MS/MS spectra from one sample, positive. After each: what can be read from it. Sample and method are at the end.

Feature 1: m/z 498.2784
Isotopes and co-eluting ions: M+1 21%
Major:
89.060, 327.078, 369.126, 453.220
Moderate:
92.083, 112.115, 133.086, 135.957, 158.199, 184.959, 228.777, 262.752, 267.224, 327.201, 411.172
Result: Neutral losses: C2H7N to 453.220. Small ions: 133.086 C6H13O3+, 89.060 C4H9O2+. Retention time: 3.0 min. CE 35.

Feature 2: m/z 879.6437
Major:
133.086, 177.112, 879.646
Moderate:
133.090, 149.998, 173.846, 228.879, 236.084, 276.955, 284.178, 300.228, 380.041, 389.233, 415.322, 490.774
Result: Tentative composition C56H88NaO6+. Another ion of the same compound would help confirm this. Estimated probability 0.56. The spectrum may be mixed. Retention time: 3.0 min. CE 35.
Peaks: 879.646 C56H88NaO6+ precursor; 415.322 C27H43O3+; 389.233 C23H33O5+; 284.178 C19H24O2+•; 236.084 C16H12O2+•

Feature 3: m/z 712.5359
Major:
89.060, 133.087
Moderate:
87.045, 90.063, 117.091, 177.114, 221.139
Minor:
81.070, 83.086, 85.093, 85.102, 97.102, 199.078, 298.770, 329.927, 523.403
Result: Tentative composition C40H74NO9+. This scan alone may not settle the call. Estimated probability 0.70. The spectrum may be mixed. Retention time: 3.5 min. CE 35.
Peaks: 117.091 C6H13O2+; 97.102 C7H13+; 87.045 C4H7O2+; 85.102 C6H13+; 83.086 C6H11+; 81.070 C6H9+

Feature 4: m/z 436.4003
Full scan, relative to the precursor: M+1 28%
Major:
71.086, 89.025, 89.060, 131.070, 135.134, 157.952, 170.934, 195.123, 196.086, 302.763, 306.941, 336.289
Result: Tentatively 2-[2-[2-(2-hexadecoxyethoxy)ethoxy]ethoxy]ethanol, CCCCCCCCCCCCCCCCOCCOCCOCCOCCO or a related isomer (C24H50O5, [M+NH4]+). Retention time: 3.2 min. CE 35.

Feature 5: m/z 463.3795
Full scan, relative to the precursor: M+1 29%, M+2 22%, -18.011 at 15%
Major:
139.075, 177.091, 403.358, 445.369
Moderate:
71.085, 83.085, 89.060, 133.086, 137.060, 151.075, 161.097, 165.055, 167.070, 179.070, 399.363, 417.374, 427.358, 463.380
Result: C29H51O4+; most likely C29H50O4 as [M+H]+. No structure assigned. Estimated probability 0.84. Retention time: 3.4 min. CE 35.
Candidates for C29H50O4 [M+H]+, with the chance of each: Alpha-Tocospiro A, CC(=O)C1(O)C(C)=C(C)C(=O)C12CCC(C)(CCCC(C)CCCC(C)CCCC(C)C)O2: 0.06; CC(=O)C12OC(C)(CCCC(C)CCCC(C)CCCC(C)C)CCC1(O)C(=O)C(C)=C2C: 0.05; CC1=C(C)C(=O)C2(CCC(C)(O)CCCC(C)CCCC(C)CCCC(C)C)OC2(C)C1=O: 0.03; not listed: 0.86
Peaks: 463.380 C29H51O4+ precursor; 445.369 C29H49O3+ loss of H2O; 427.358 C29H47O2+ loss of 2 H2O; 403.358 C27H47O2+ loss of C2H4O2; 399.363 C28H47O+ loss of CH2O2 + H2O; 179.070 C10H11O3+; 177.091 C11H13O2+; 167.070 C9H11O3+; 165.055 C9H9O3+; 161.097 C11H13O+; 151.075 C9H11O2+; 139.075 C8H11O2+; 137.060 C8H9O2+; 83.085 C6H11+; 71.085 C5H11+

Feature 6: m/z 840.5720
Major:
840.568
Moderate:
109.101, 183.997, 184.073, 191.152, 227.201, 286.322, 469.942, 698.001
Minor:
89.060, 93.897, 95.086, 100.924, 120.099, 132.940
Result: Small ions: 109.101 C8H13+, 95.086 C7H11+, 89.060 C4H9O2+. Retention time: 3.1 min. CE 35.

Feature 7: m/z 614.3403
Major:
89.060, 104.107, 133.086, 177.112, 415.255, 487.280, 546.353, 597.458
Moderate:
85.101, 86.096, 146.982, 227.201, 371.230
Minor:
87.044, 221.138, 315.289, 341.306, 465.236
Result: Small ions: 133.086 C6H13O3+, 104.107 C5H14NO+, 89.060 C4H9O2+, 87.044 C4H7O2+, 86.096 C5H12N+, 85.101 C6H13+. The spectrum may be mixed. Retention time: 2.8 min. CE 35.

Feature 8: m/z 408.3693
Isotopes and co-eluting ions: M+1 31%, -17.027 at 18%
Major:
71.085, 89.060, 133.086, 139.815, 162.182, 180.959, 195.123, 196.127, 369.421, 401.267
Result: Ion formula C22H50NO5+; adduct and structure open. This scan alone may not settle the call. Retention time: 3.0 min. CE 35.

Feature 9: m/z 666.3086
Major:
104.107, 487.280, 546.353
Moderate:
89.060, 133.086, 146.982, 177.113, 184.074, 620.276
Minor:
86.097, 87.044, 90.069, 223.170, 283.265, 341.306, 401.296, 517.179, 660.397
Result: Small ions: 133.086 C6H13O3+, 104.107 C5H14NO+, 89.060 C4H9O2+, 87.044 C4H7O2+, 86.097 C5H12N+. The spectrum may be mixed. Retention time: 2.8 min. CE 35.

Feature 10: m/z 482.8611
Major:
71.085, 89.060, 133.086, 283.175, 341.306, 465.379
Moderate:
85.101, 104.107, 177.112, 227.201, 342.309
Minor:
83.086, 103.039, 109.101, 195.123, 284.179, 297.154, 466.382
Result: Small ions: 133.086 C6H13O3+, 109.101 C8H13+, 104.107 C5H14NO+, 103.039 C4H7O3+, 89.060 C4H9O2+, 85.101 C6H13+, 83.086 C6H11+, 71.085 C5H11+. The spectrum may be mixed. Retention time: 2.8 min. CE 35.

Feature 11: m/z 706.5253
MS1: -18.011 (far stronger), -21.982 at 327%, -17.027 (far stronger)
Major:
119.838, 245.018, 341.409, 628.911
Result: Tentative composition C39H73NNaO8+. Another ion of the same compound would help confirm this. Retention time: 3.4 min. CE 35.

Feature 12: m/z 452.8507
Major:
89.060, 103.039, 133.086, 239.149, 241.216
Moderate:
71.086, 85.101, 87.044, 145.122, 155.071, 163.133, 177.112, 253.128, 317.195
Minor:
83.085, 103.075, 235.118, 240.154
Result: Small ions: 163.133 C8H19O3+, 155.071 C8H11O3+, 145.122 C8H17O2+, 133.086 C6H13O3+, 103.075 C5H11O2+, 103.039 C4H7O3+, 89.060 C4H9O2+, 87.044 C4H7O2+, 85.101 C6H13+, 83.085 C6H11+, 71.086 C5H11+. The spectrum may be mixed. Retention time: 3.5 min. CE 35.

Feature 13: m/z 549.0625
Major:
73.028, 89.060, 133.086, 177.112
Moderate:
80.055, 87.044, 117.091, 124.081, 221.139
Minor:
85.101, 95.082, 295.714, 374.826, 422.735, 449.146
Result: Small ions: 133.086 C6H13O3+, 117.091 C6H13O2+, 89.060 C4H9O2+, 87.044 C4H7O2+, 85.101 C6H13+, 73.028 C3H5O2+. The spectrum may be mixed. Retention time: 2.8 min. CE 35.

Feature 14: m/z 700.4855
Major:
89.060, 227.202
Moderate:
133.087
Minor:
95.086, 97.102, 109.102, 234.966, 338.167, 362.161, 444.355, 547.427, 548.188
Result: Ion formula C34H70NO13+; adduct and structure open. This scan alone may not settle the call. The spectrum may be mixed. Retention time: 2.7 min. CE 35.

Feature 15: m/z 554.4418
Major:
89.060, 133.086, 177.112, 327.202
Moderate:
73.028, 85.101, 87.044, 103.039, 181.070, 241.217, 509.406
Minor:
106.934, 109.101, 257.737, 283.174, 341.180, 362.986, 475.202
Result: Small ions: 133.086 C6H13O3+, 109.101 C8H13+, 103.039 C4H7O3+, 89.060 C4H9O2+, 87.044 C4H7O2+, 85.101 C6H13+, 73.028 C3H5O2+. The spectrum may be mixed. Retention time: 3.1 min. CE 35.

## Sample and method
Organism: Homo sapiens
Acquired on: Obitrap ID-X Tribrid
Clinical group: deceased body donor
Time: 2-10 days (fresh, pre-placement)
Material: tibial bone
Method: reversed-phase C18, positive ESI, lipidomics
Decomposition stage: Fresh
Title: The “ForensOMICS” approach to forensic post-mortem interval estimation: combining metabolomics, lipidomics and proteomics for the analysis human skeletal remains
